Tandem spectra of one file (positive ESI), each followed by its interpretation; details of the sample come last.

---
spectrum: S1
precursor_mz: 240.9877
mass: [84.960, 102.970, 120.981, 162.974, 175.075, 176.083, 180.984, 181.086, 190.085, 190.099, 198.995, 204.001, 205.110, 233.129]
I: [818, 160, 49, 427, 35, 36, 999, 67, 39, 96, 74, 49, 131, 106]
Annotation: Reads as inorganic or metal-containing ion. This scan alone may not settle the call. Confidence 0.78. Retention 1.0 min.

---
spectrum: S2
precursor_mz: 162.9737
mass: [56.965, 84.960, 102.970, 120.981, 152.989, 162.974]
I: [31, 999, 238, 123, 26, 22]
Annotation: Reads as inorganic or metal-containing ion. Confidence 0.80. Retention 2.5 min.

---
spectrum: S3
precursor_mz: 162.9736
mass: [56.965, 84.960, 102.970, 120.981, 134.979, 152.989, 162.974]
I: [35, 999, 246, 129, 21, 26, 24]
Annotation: Reads as inorganic or metal-containing ion. Confidence 0.80. Retention 0.7 min.

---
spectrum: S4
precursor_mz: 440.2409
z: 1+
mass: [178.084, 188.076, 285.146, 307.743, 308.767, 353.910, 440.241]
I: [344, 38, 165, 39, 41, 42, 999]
ann: ["C8H13NNaO2+", null, "C16H22NaO3+", null, null, null, "C24H35NNaO5+ precursor"]
Annotation: Best ion formula, uncertain: C24H35NNaO5+. Confidence 0.50. Retention 8.3 min.

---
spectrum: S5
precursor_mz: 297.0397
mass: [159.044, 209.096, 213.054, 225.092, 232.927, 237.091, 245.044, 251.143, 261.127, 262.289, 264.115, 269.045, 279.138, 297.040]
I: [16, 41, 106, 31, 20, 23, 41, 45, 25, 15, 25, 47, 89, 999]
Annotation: Best ion formula, uncertain: C16H9O6+. Retention 4.6 min.

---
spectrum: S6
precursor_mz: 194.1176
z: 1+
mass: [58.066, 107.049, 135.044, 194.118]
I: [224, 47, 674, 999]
ann: ["C3H8N+", "C7H7O+ (loss of C4H9NO)", "C8H7O2+ (loss of C3H9N)", "C11H16NO2+ precursor"]
Annotation: [M]+ of C11H16NO2; best candidate, uncertain: (4-carboxyphenyl)methyl-trimethylazanium, C[N+](C)(C)Cc1ccc(C(=O)O)cc1. Confidence 0.58. Retention 11.0 min.
Chance of each structure for C11H16NO2 [M]+: 58% (4-carboxyphenyl)methyl-trimethylazanium, C[N+](C)(C)Cc1ccc(C(=O)O)cc1; 6% (3-carboxyphenyl)methyl-trimethylazanium, C[N+](C)(C)Cc1cccc(C(=O)O)c1; 36% something else

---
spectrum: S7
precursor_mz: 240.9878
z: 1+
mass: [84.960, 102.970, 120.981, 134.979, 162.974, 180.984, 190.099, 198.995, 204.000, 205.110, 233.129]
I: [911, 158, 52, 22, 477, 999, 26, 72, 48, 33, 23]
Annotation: Reads as inorganic or metal-containing ion. This scan alone may not settle the call. Confidence 0.78. Retention 0.4 min.

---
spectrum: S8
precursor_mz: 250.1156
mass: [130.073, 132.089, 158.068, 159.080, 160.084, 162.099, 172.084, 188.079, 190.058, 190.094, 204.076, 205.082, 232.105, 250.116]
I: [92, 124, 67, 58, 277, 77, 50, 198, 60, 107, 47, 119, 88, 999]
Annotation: The ion is C14H17O4+. What was isolated is the M+1 isotope of that ion. Retention 1.2 min.

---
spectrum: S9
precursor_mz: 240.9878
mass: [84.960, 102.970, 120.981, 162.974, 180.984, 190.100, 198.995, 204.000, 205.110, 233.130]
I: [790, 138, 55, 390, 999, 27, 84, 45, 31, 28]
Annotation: Reads as inorganic or metal-containing ion. Confidence 0.80. Retention 1.5 min.

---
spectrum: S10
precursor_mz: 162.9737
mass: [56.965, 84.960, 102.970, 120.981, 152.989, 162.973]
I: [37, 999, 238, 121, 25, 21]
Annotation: Reads as inorganic or metal-containing ion. Confidence 0.80. Retention 2.0 min.

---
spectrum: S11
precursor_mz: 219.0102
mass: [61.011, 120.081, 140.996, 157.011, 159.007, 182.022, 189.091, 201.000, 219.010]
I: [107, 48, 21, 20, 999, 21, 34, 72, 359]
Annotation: Ranked ion formulas (unconfirmed): C6H8ClN4OS+ 0.66. If right, neutral C6H7ClN4OS, [M+H]+. Under C6H8ClN4OS+: fragments: 201.000 C6H6ClN4S+, 159.007 C4H4ClN4O+, 61.011 C2H5S+. Retention 1.1 min.

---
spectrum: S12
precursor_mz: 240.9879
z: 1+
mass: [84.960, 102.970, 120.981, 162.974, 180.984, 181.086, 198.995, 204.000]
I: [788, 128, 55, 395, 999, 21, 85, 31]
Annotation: Reads as inorganic or metal-containing ion. Confidence 0.80. Retention 2.2 min.

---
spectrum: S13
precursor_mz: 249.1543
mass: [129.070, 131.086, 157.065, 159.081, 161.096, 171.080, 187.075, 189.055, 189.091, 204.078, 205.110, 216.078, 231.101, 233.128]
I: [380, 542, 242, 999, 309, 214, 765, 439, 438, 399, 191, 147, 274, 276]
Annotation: Unknown. Retention 1.0 min.

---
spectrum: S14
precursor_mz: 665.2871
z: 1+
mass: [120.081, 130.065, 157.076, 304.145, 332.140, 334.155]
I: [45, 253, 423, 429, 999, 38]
ann: ["C8H10N+", "C9H8N+", "C10H9N2+", "C19H18N3O+", "C20H18N3O2+", null]
Annotation: [M+H]+ of C40H36N6O4; a weak lead is Asperflocin, O=C1NC(Cc2ccccc2)C(=O)N2C1CC1(C34CC5C(=O)NC(Cc6ccccc6)C(=O)N5C3Nc3ccccc34)c3ccccc3NC21 or something close to it. Likely class: Indoles and derivatives. Confidence 0.58. Retention 7.9 min.
Chance of each structure for C40H36N6O4 [M+H]+: 58% Asperflocin, O=C1NC(Cc2ccccc2)C(=O)N2C1CC1(C34CC5C(=O)NC(Cc6ccccc6)C(=O)N5C3Nc3ccccc34)c3ccccc3NC21; 6% Asperazine A, O=C1NC(Cc2cn(C34CC5C(=O)NC(Cc6ccccc6)C(=O)N5C3Nc3ccccc34)c3ccccc23)C(=O)NC1Cc1ccccc1; 36% something else

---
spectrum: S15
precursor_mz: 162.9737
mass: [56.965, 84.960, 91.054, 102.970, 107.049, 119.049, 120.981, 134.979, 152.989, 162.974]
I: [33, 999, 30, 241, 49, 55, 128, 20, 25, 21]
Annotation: Reads as inorganic or metal-containing ion. Confidence 0.80. Retention 1.2 min.

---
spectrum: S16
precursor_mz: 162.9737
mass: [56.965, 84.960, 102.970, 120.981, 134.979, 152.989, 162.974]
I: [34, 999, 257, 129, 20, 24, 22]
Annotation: Reads as inorganic or metal-containing ion. Confidence 0.80. Retention 1.0 min.

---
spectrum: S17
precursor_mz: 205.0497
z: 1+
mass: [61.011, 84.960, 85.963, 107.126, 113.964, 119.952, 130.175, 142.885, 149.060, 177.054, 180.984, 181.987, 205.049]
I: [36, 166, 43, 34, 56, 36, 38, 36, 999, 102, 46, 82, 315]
ann: [null, null, null, null, null, null, null, null, "C9H9O2+ (loss of C2O2)", "C10H9O3+ (loss of CO)", null, null, "C11H9O4+ precursor"]
Annotation: Best ion formula, uncertain: C11H9O4+. Possibly formed in the source. Confidence 0.63. Retention 2.3 min.

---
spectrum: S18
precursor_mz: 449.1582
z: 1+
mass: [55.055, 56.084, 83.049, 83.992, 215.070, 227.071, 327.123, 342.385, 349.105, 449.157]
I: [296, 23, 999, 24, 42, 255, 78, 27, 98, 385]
ann: ["C4H7+", null, "C5H7O+", null, "C13H11O3+", "C14H11O3+", "C19H19O5+", null, "C19H18NaO5+", "C24H26NaO7+ precursor"]
Annotation: [M+Na]+ of C24H26O7; a weak lead is Calipteryxin, CC=C(C)C(=O)OC1C(OC(=O)C=C(C)C)c2c(ccc3ccc(=O)oc23)OC1(C)C or something close to it. Confidence 0.52. Retention 13.7 min.
Chance of each structure for C24H26O7 [M+Na]+: 17% CC=C(C)C(=O)OC1c2c(ccc3ccc(=O)oc23)OC(C)(C)C1OC(=O)C(C)=CC; 13% CC(C)=CC(=O)OC1c2c(ccc3ccc(=O)oc23)OC(C)(C)C1OC(=O)C=C(C)C; 10% Calipteryxin, CC=C(C)C(=O)OC1C(OC(=O)C=C(C)C)c2c(ccc3ccc(=O)oc23)OC1(C)C; 4% Decursidin, CC(C)=CC(=O)OC1c2cc3ccc(=O)oc3cc2OC(C)(C)C1OC(=O)C=C(C)C; 4% CCC=CC(=O)OC1c2c(ccc3ccc(=O)oc23)OC(C)(C)C1OC(=O)C=CCC; 52% something else

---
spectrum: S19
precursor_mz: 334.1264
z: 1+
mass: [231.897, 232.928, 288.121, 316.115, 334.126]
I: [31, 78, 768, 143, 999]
ann: [null, null, "C14H19NNaO4+ (loss of CH2O2)", "C15H19NNaO5+ (loss of H2O)", "C15H21NNaO6+ precursor"]
Annotation: C15H21NNaO6+; most likely C15H21NO6 as [M+Na]+. No structure assigned. Confidence 0.77. Retention 1.6 min.
Chance of each structure for C15H21NO6 [M+Na]+: 32% Domoic acid, CC(=CC=CC(C)C(=O)O)C1CNC(C(=O)O)C1CC(=O)O; 4% Isodomoic acid B, CC(=CCC=C(C)C1CNC(C(=O)O)C1CC(=O)O)C(=O)O; 64% something else

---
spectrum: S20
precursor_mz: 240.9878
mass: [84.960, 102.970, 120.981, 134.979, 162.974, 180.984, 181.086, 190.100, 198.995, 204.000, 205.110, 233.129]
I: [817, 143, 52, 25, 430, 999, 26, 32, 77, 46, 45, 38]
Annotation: Reads as inorganic or metal-containing ion. Confidence 0.80. Retention 1.2 min.

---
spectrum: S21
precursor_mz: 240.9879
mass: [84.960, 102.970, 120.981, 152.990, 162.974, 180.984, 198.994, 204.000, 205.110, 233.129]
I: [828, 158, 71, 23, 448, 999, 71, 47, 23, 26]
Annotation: Reads as inorganic or metal-containing ion. Confidence 0.80. Retention 1.7 min.

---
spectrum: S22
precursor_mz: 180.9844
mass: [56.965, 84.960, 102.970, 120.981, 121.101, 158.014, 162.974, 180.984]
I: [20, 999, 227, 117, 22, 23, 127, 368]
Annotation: Reads as inorganic or metal-containing ion. Confidence 0.80. Retention 1.6 min.

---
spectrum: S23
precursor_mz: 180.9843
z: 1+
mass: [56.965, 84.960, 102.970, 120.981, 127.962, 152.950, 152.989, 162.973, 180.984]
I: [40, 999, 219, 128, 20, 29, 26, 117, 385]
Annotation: Reads as inorganic or metal-containing ion. Confidence 0.80. Retention 1.9 min.

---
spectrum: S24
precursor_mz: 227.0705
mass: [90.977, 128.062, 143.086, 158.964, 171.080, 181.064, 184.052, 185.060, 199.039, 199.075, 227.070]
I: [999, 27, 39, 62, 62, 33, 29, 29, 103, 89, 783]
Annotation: The ion is C14H11O3+. Much of the strong signal is not assigned to this ion. Retention 13.7 min.

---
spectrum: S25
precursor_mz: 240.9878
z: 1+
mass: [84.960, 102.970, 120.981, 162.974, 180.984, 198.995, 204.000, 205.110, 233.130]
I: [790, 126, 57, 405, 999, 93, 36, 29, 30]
ann: [null, null, null, null, "C5H3FN2NaOS+ (loss of C2H4S)", null, null, null, null]
Annotation: Best ion formula, uncertain: C7H7FN2NaOS2+. This scan alone may not settle the call. Confidence 0.78. Retention 2.0 min.

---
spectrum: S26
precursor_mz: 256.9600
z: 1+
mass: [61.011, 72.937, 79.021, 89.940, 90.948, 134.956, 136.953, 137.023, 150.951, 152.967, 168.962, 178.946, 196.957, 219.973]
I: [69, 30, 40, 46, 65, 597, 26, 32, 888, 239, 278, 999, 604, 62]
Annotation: Reads as inorganic or metal-containing ion. Confidence 0.80. Retention 0.8 min.

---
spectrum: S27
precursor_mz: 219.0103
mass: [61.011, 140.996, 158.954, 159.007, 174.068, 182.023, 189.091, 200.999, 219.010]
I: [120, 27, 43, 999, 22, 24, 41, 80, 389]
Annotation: Ranked ion formulas (unconfirmed): C6H8ClN4OS+ 0.73; C5H8N4O2PS+ 0.11. If right, neutral C6H7ClN4OS, [M+H]+. Under C6H8ClN4OS+: fragment formulas: 200.999 C6H6ClN4S+, 159.007 C4H4ClN4O+, 61.011 C2H5S+. Retention 0.5 min.

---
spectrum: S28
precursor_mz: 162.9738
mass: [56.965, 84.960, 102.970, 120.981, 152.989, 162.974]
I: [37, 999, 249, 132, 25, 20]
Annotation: Reads as inorganic or metal-containing ion. Confidence 0.80. Retention 1.7 min.

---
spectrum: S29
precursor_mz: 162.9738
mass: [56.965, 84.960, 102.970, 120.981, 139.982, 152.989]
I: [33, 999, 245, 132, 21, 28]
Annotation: Reads as inorganic or metal-containing ion. Confidence 0.80. Retention 2.7 min.

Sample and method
Instrument: Q Exactive
Preparation in this study: Natural product library plates analysed by LC-MS/MS, Q Exactive, positive ionisation mode.
Method: Q Exactive, positive mode
Material: natural product library plate
Dataset: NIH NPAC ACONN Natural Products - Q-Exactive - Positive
Keywords: Natural Products
MassIVE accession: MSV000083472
